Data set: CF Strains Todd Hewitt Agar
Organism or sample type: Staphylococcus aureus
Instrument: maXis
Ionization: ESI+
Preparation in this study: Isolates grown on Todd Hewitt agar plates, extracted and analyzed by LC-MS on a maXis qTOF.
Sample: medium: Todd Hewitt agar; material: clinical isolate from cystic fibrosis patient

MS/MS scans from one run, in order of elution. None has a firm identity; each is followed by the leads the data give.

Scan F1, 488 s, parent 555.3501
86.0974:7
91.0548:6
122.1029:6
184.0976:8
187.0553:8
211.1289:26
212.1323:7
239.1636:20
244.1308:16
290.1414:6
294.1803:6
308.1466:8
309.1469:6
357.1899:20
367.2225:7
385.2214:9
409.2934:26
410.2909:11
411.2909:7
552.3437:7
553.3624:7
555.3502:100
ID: Precursor loses C6H10O4 to 409.2934. By mass alone: 91.0548 C7H7+, 86.0974 C5H12N+. Commonly read as 91.0548 (benzyl or tropylium), 86.0974 (leucine or isoleucine immonium), though other structures fit.

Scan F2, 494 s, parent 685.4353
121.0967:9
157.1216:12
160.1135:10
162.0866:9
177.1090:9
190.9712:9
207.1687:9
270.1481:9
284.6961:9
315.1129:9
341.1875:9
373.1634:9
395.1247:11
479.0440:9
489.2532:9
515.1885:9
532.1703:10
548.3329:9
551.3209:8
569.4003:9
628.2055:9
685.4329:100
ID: The ion is C42H63NaO4P+. This ion alone may not settle the call.

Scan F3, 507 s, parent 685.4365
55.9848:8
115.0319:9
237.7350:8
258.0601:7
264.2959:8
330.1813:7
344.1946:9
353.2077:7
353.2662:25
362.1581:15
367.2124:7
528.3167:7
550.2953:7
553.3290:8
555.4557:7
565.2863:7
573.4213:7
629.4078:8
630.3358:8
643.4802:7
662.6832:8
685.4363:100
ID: Tentative composition C42H63NaO4P+. This ion alone may not settle the call.

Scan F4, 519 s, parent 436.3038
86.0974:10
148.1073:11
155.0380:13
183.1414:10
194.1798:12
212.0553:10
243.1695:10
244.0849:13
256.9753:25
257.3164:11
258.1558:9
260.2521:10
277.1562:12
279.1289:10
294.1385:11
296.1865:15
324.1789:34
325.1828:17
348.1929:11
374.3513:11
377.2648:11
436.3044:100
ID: By mass alone: 86.0974 C5H12N+. Commonly read as 86.0974 (leucine or isoleucine immonium), though other structures fit.

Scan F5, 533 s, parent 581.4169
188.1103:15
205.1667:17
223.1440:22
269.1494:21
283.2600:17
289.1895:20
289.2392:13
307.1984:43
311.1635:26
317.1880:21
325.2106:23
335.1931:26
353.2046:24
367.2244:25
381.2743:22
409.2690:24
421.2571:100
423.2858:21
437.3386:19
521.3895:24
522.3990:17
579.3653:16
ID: Formula candidates: C32H57N2O7+ 0.16.

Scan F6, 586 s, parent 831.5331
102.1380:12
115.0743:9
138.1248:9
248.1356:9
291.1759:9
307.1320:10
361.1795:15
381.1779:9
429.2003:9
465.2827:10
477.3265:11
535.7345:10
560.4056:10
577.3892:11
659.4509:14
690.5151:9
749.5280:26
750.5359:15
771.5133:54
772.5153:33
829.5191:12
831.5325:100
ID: Precursor loses C2H4O2 to 771.5133, C2H8NO4P to 690.5151.

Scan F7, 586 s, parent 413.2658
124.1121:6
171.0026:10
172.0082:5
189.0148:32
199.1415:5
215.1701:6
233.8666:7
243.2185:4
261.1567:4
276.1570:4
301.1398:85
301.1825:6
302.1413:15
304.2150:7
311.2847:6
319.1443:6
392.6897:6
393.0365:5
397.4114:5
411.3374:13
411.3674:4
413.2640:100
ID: [M+Na]+ of C24H38O4; a weak lead is Diisooctyl phthalate, CC(C)CCCCCOC(=O)c1ccccc1C(=O)OCCCCCC(C)C or something close to it. Likely class: Benzene and substituted derivatives.
Possible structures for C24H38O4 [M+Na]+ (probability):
- Dioctyl Phthalate, CCCCCCCCOC(=O)c1ccccc1C(=O)OCCCCCCCC 0.30
- Diisooctyl phthalate, CC(C)CCCCCOC(=O)c1ccccc1C(=O)OCCCCCC(C)C 0.11
- CCCCCCC(C)OC(=O)c1ccccc1C(=O)OC(C)CCCCCC 0.05
- 2-O-(2-ethylhexyl) 1-O-octyl benzene-1,2-dicarboxylate, CCCCCCCCOC(=O)c1ccccc1C(=O)OCC(CC)CCCC 0.05
- none of these 0.49
Fragment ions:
- 413.2640 C24H38NaO4+ (precursor)
- 301.1398 C16H22NaO4+
- 189.0148 C8H6NaO4+

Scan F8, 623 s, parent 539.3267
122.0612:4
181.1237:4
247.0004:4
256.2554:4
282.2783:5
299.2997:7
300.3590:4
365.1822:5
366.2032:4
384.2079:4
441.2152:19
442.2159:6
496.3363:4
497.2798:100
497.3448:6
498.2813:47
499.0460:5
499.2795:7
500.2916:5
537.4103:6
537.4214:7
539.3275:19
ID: Ion C31H49NaO4P+, likely [M+Na]+ of C31H49O4P; structure open. Likely class: Organic phosphoric acids and derivatives. This ion alone may not settle the call.
Fragment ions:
- 539.3275 C31H49NaO4P+ (precursor)
- 497.2798 C28H43NaO4P+
- 441.2152 C24H35NaO4P+
- 365.1822 C18H31NaO4P+
